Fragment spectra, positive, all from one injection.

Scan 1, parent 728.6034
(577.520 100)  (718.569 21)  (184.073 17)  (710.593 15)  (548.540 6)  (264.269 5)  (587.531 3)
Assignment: Probably HexCer 36:1;O2, C42H81NO8, as [M+H]+. A better scan would help confirm this. Estimated probability 0.85. Retention time: 6.7 min.
Fragment ions: 184.073 C9H12O4+•; 264.269 C18H34N+; 548.540 C36H70NO2+; 577.520 C37H69O4+; 710.593 C42H80NO7+ loss of H2O

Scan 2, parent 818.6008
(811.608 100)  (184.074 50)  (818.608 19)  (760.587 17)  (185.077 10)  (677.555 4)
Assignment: Tentative composition C43H85N3O9P+. Some main peaks are unassigned, so the spectrum may be mixed. Retention time: 6.8 min.

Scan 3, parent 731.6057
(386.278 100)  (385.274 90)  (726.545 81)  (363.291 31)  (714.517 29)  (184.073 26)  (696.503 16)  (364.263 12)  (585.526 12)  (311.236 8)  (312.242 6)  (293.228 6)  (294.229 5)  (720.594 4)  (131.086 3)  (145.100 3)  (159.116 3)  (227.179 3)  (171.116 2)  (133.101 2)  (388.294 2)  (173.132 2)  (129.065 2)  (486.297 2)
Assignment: Tentative composition C41H84N2O6P+. Retention time: 6.9 min.

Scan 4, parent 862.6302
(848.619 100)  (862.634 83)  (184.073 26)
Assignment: Ion C50H89NO8P+, likely [M+H]+ of C50H88NO8P; structure open. Class: Glycerophospholipids. Estimated probability 0.72. Retention time: 6.9 min.
Fragment ions: 184.073 C5H15NO4P+; 848.619 C49H87NO8P+ loss of CH2; 862.634 precursor

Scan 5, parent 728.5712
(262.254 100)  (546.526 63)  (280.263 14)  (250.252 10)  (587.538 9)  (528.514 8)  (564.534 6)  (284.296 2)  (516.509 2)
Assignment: Tentative formulas, best first: C41H78NO9+ (93% of fragment height). Retention time: 6.9 min.

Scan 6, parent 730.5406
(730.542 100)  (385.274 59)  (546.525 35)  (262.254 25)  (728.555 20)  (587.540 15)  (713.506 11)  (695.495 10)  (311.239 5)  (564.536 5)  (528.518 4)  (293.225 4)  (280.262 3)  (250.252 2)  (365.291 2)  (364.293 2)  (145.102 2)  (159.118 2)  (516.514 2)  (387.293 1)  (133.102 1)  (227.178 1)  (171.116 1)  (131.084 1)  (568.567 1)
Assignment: Ion formula C47H72NO5+; adduct and structure open. Class: Glycerolipids. A better scan would help confirm this. Estimated probability 0.92. Retention time: 6.9 min.
Fragment ions: 262.254 C18H32N+; 280.262 C18H34NO+; 293.225 C22H29+; 385.274 C25H37O3+; 587.540 C42H69N+•; 730.542 precursor

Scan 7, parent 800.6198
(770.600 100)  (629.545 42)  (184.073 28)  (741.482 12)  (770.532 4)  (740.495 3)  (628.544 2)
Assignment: Ion C45H87NO8P+, likely [M+H]+ of C45H86NO8P; structure open. Class: Glycerophospholipids. Estimated probability 0.90. Retention time: 7.0 min.
Fragment ions: 184.073 C5H15NO4P+; 770.600 C44H85NO7P+ loss of CH2O

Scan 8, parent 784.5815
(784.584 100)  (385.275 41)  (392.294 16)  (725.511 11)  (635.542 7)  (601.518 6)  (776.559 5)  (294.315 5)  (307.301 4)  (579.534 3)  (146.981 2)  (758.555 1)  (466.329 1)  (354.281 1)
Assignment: A weak lead: PC 34:0, C42H84NO8P, [M+Na]+. A better scan would help confirm this. Estimated probability 0.60. Retention time: 7.1 min.
Fragment ions: 146.981 C2H5NaO4P+; 294.315 C20H40N+; 307.301 C21H39O+; 385.275 C25H37O3+; 725.511 C39H75NaO8P+ loss of C3H9N; 784.584 precursor

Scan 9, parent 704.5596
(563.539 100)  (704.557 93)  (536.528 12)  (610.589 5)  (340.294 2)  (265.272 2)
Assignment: Ion C39H79NO7P+, likely [M+H]+ of C39H78NO7P; structure open. Class: Glycerophospholipids. A better scan would help confirm this. Estimated probability 0.91. Retention time: 7.1 min.
Fragment ions: 563.539 C37H71O3+; 704.557 precursor

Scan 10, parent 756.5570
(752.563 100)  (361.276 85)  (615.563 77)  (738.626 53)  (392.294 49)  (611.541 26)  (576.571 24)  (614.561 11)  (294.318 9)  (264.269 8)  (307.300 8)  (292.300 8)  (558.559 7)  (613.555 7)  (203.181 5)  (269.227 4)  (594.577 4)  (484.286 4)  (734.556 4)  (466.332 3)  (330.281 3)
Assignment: Tentative composition C42H79NO8P+. Estimated probability 0.58. Retention time: 7.3 min.
Fragment ions: 264.269 C18H34N+; 269.227 C20H29+; 292.300 C20H38N+; 307.300 C21H39O+; 558.559 C38H72NO+; 576.571 C38H74NO2+; 594.577 C38H76NO3+; 611.541 C41H71O3+; 613.555 C41H73O3+

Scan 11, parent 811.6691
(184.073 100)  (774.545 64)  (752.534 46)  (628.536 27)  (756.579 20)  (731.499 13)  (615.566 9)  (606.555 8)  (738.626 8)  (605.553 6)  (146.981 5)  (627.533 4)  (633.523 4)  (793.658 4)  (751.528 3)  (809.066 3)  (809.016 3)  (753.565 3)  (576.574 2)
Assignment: Ion C47H92N2O6P+, likely [M+H]+ of C47H91N2O6P; structure open. Retention time: 7.3 min.

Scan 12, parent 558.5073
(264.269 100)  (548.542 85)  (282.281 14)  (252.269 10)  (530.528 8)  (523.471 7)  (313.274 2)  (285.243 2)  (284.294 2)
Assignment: Ion formula C33H68NO5+; adduct and structure open. Class: Glycerolipids. A better scan would help confirm this. Estimated probability 0.93. Retention time: 7.3 min.
Fragment ions: 252.269 C17H34N+; 264.269 C18H34N+; 523.471 C33H63O4+ loss of H2O + NH3

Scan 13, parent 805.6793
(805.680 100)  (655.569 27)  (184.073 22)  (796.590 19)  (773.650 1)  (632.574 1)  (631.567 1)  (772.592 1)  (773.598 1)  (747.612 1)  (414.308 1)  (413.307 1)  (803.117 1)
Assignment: A weak lead: SM 40:0;O3, C45H93N2O7P, [M+H]+. Estimated probability 0.58. Retention time: 7.4 min.
Fragment ions: 184.073 C5H15NO4P+; 632.574 C37H79NO4P+; 773.650 C44H90N2O6P+ loss of CH4O; 805.680 precursor

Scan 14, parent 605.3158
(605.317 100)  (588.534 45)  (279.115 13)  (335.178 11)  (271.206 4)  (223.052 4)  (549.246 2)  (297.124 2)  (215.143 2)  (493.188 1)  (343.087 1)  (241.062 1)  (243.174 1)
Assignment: Ion formula C33H51O6P2+; adduct and structure open. Retention time: 7.4 min.

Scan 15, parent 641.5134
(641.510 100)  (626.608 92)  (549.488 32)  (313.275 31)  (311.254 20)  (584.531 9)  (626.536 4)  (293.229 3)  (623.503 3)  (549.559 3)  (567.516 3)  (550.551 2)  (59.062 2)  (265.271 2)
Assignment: Tentative composition C41H69O5+. Retention time: 7.4 min.

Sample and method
This injection: run type: pooled QC; method: QTOF positive mode
Title: Metabolomics Workbench ST000681 - GNPS - Retinal tissue knockout to study efflux of cholesterol (AGCA1/G1 double KO - TY and LysM cre)
